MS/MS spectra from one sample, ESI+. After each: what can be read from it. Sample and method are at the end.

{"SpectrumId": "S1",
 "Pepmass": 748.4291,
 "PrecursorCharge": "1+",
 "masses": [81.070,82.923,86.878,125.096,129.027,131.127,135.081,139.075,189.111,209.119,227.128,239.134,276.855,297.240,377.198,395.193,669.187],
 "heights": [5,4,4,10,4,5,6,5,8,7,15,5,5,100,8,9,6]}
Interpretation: Ranked ion formulas (unconfirmed): C44H59N3NaO6+, score 0.11. Low-mass fragments fit 135.081 C9H11O+, 125.096 C8H13O+. Retention time: 335 s.

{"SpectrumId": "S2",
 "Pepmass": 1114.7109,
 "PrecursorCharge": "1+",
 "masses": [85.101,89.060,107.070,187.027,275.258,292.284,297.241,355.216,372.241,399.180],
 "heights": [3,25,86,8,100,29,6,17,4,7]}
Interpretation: Low-mass fragments fit 107.070 C4H11O3+, 89.060 C4H9O2+. Possible markers: 89.060 (polyethylene glycol unit). Retention time: 336 s.

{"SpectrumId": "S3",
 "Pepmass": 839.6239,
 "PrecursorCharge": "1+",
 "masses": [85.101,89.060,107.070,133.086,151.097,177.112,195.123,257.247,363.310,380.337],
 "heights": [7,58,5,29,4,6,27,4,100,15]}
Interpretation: Low-mass fragments fit 133.086 C6H13O3+, 89.060 C4H9O2+, 85.101 C6H13+. Possible markers: 133.086 (polyethylene glycol unit), 89.060 (polyethylene glycol unit). Retention time: 344 s.

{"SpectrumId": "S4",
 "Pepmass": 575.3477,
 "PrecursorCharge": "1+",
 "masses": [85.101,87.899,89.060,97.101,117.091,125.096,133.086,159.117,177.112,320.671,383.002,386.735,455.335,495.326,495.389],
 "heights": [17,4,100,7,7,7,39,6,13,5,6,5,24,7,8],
 "label": ["C6H13+","","C4H9O2+","C7H13+","C6H13O2+","C8H13O+","C6H13O3+","C12H15+","C8H17O4+","","","","","","C26H55O8+"]}
Interpretation: [M+H]+ of C26H54O11S; a weak lead is CCCCCCCCCCCCOCCOCCOCCOCCOCCOCCOCCOS(=O)(=O)O or something close to it. Likely class: Organic sulfuric acids and derivatives. (p = 0.56). Retention time: 360 s.
Chance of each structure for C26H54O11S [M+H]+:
- 0.56 CCCCCCCCCCCCOCCOCCOCCOCCOCCOCCOCCOS(=O)(=O)O
- 0.44 none of these

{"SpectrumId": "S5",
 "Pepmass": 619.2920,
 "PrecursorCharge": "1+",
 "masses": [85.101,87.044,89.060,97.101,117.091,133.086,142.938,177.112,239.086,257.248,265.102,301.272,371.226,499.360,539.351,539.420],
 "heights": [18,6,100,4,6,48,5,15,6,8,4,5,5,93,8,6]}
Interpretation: Low-mass fragments fit 133.086 C6H13O3+, 117.091 C6H13O2+, 89.060 C4H9O2+, 87.044 C4H7O2+, 85.101 C6H13+. Possible markers: 133.086 (polyethylene glycol unit), 89.060 (polyethylene glycol unit). Retention time: 361 s.

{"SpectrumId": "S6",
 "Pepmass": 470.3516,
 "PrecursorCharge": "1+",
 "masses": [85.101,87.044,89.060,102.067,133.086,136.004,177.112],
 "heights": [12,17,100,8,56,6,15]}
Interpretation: Low-mass fragments fit 133.086 C6H13O3+, 89.060 C4H9O2+, 87.044 C4H7O2+, 85.101 C6H13+. Possible markers: 133.086 (polyethylene glycol unit), 89.060 (polyethylene glycol unit). Retention time: 391 s.

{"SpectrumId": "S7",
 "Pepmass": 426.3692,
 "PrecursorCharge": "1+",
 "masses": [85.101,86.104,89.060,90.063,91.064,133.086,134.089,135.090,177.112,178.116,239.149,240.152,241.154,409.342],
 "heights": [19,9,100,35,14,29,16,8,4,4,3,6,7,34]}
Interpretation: Precursor loses NH3 to 409.342. Low-mass fragments fit 133.086 C6H13O3+, 89.060 C4H9O2+, 85.101 C6H13+. Possible markers: 133.086 (polyethylene glycol unit), 89.060 (polyethylene glycol unit). Retention time: 398 s.

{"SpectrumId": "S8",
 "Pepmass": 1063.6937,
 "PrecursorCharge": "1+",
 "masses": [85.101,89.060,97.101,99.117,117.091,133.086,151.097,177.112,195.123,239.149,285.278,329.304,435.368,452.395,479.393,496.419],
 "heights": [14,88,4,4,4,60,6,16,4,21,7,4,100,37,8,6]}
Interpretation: Low-mass fragments fit 151.097 C6H15O4+, 133.086 C6H13O3+, 89.060 C4H9O2+, 85.101 C6H13+. Possible markers: 133.086 (polyethylene glycol unit), 89.060 (polyethylene glycol unit). Retention time: 405 s.

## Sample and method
Species named by the depositors: Homo sapiens
Instrument: Q Exactive
Preparation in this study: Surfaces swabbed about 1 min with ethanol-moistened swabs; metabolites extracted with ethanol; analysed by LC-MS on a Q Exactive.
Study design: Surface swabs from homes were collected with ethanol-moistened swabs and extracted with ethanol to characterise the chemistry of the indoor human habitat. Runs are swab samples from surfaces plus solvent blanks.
Run details: material: surface swab; setting: house; extract: ethanol
Data set: Homechem LCMS data
Repository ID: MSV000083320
